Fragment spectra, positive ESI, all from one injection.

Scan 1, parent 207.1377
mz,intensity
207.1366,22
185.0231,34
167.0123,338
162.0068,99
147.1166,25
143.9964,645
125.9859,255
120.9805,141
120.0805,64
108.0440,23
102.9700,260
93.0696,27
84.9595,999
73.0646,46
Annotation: Ion formula C13H19O2+; adduct and structure open. A better scan would help confirm this. Some main peaks are unassigned, so the spectrum may be mixed. tR 6.8 min.

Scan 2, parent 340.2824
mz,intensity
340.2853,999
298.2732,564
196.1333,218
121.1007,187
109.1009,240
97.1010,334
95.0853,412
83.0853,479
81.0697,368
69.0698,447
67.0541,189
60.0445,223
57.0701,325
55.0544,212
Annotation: Ion formula probably C20H38NO3+. tR 8.5 min.
Fragment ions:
- 55.0544: C4H7+
- 57.0701: C4H9+
- 60.0445: C2H6NO+
- 67.0541: C5H7+
- 69.0698: C5H9+
- 81.0697: C6H9+
- 83.0853: C6H11+
- 95.0853: C7H11+
- 97.1010: C7H13+
- 109.1009: C8H13+
- 121.1007: C9H13+
- 196.1333: C11H18NO2+
- 298.2732: C18H36NO2+ loss of C2H2O
- 340.2853: precursor

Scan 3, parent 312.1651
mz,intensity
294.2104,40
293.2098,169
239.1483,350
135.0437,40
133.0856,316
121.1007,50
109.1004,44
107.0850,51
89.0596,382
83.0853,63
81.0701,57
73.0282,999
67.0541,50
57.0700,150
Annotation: Ion formula probably C12H26NO8+. A better scan would help confirm this. tR 10.2 min.
Fragment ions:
- 57.0700: C4H9+
- 67.0541: C5H7+
- 73.0282: C3H5O2+
- 81.0701: C6H9+
- 83.0853: C6H11+
- 89.0596: C4H9O2+
- 107.0850: C8H11+
- 109.1004: C8H13+
- 121.1007: C9H13+
- 133.0856: C6H13O3+
- 135.0437: C8H7O2+
- 239.1483: C10H23O6+ loss of C2H3NO2
Chance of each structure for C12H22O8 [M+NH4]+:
- O=COCCOCCOCCOCCOCCOC=O (in silico), p=0.11
- something else, p=0.89

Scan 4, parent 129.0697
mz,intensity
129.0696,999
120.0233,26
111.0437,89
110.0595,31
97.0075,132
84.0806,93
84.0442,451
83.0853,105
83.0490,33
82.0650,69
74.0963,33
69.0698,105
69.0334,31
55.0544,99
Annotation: No annotation. tR 4.1 min.

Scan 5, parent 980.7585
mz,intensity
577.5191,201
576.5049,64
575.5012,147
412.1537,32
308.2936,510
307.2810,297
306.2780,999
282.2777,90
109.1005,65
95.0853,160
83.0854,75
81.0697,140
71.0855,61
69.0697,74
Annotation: By mass alone: 109.1005 C8H13+, 95.0853 C7H11+, 83.0854 C6H11+, 81.0697 C6H9+, 71.0855 C5H11+, 69.0697 C5H9+. tR 8.3 min.

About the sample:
Acquired on: Q Exactive
Run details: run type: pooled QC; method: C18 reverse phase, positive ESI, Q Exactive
Dataset: Chemical and Genetic Fungal Diversity
